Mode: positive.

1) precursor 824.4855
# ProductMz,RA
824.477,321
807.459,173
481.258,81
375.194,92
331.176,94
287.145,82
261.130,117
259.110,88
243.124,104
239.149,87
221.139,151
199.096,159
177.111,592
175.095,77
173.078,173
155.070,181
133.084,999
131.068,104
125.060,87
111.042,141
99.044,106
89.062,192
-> Neutral losses: NH3 to 807.459. Fragments with one fitting formula: 125.060 C7H9O2+. No confident formula. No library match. It comes off at 224 s.

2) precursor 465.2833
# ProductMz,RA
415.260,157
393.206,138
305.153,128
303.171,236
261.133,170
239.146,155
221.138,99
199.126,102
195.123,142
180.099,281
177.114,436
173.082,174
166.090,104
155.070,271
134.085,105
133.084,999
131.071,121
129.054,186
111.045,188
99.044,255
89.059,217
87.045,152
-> Fragments with one fitting formula: 111.045 C6H7O2+, 89.059 C4H9O2+, 87.045 C4H7O2+. Often a marker: 89.059 (polyethylene glycol unit); isomers are possible. No confident formula. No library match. It comes off at 228 s.

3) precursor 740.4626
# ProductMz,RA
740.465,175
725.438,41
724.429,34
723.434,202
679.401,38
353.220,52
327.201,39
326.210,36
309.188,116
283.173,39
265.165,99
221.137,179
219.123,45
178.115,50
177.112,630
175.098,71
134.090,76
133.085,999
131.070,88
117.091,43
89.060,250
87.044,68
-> [M+NH4]+ of C32H66O17; best candidate, uncertain: HO-PEG16-OH, OCCOCCOCCOCCOCCOCCOCCOCCOCCOCCOCCOCCOCCOCCOCCOCCO. Likely class: Organooxygen compounds. (p = 0.67). It comes off at 224 s.
Assigned peaks: 87.044 = C4H7O2+; 89.060 = C4H9O2+; 117.091 = C6H13O2+; 131.070 = C6H11O3+; 133.085 = C6H13O3+; 177.112 = C8H17O4+; 219.123 = C10H19O5+; 221.137 = C10H21O5+; 265.165 = C12H25O6+; 309.188 = C14H29O7+; 723.434 = C32H67O17+ loss of NH3; 740.465 = C32H70NO17+ (precursor)
Possible structures for C32H66O17 [M+NH4]+ (probability): HO-PEG16-OH, OCCOCCOCCOCCOCCOCCOCCOCCOCCOCCOCCOCCOCCOCCOCCOCCO, p=67%; none of these, p=33%

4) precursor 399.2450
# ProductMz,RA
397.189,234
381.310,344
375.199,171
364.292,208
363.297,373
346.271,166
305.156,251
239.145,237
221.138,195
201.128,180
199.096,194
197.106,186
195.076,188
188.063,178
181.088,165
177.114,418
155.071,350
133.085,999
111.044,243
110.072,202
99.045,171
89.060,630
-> Fragments with one fitting formula: 99.045 C5H7O2+, 89.060 C4H9O2+. Often a marker: 89.060 (polyethylene glycol unit); isomers are possible. No confident formula. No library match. It comes off at 225 s.

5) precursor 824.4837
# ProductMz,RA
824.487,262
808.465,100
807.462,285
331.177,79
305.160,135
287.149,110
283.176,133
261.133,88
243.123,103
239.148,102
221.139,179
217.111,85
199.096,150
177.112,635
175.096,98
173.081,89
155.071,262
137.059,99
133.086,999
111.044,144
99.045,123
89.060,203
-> Ion formula probably C36H74NO19+. (p = 0.50). It comes off at 226 s.
Assigned peaks: 89.060 = C4H9O2+; 99.045 = C5H7O2+; 111.044 = C6H7O2+; 133.086 = C6H13O3+; 137.059 = C8H9O2+; 155.071 = C8H11O3+; 173.081 = C8H13O4+; 175.096 = C8H15O4+; 177.112 = C8H17O4+; 199.096 = C10H15O4+; 221.139 = C10H21O5+; 239.148 = C10H23O6+; 243.123 = C12H19O5+; 261.133 = C12H21O6+; 283.176 = C12H27O7+; 287.149 = C14H23O6+; 305.160 = C14H25O7+; 807.462 = C36H71O19+ loss of NH3; 824.487 = C36H74NO19+ (precursor)

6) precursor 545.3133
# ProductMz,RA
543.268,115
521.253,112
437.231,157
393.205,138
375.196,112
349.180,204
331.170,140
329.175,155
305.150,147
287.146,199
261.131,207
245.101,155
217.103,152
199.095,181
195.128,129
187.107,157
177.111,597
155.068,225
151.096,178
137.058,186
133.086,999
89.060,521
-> Fragments with one fitting formula: 89.060 C4H9O2+. Often a marker: 89.060 (polyethylene glycol unit); isomers are possible. No confident formula. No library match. It comes off at 229 s.

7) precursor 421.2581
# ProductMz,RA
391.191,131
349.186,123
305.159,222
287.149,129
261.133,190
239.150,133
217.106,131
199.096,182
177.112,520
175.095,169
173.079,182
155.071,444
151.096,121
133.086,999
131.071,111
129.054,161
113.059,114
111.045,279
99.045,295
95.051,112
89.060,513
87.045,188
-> Fragments with one fitting formula: 111.045 C6H7O2+, 89.060 C4H9O2+, 87.045 C4H7O2+. Often a marker: 89.060 (polyethylene glycol unit); isomers are possible. Candidate ion formulas, none certain: C24H37O6+ (score 0.24, explains 82%). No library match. It comes off at 226 s.

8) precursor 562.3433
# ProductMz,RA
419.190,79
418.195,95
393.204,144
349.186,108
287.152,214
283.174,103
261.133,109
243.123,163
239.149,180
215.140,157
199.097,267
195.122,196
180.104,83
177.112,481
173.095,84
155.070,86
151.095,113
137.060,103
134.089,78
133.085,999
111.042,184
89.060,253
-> Fragments with one fitting formula: 89.060 C4H9O2+. Often a marker: 89.060 (polyethylene glycol unit); isomers are possible. No confident formula. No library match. It comes off at 226 s.

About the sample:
Organisms in the study include: Homo sapiens, Bacteria
Acquired on: Orbitrap Fusion
Preparation in this study: Fecal samples; TMT MS3 quantitative proteomics on Orbitrap Fusion; metabolomics by LC-MS/MS on Bruker Maxis qTOF.
Data set: UC Severity Multiomics MSV000082094
Tags: Ulcerative Colitis, Metaproteomics, Quantitative Proteomics
MassIVE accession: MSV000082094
